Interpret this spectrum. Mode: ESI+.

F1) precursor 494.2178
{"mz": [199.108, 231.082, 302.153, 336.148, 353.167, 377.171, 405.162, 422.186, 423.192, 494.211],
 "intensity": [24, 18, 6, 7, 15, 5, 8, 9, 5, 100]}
Formula: undetermined. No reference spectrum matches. Retention 1.1 min.

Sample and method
Source: Mus musculus
MS platform: impact
Preparation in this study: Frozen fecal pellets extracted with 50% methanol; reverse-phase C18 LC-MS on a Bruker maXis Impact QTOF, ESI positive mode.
Health: Chagas disease (infected)
Latitude and longitude as deposited: 32.84 N, 117.26 W
Method: LC-MS C18 positive ESI, maXis Impact
Treatment: Trypanosoma cruzi infection (CL+Luc)
Time: day 7 post-infection
Extract: 50% methanol
Infection phase: post
Material: feces
Tags: Chagas, fecal, Trypanosoma cruzi
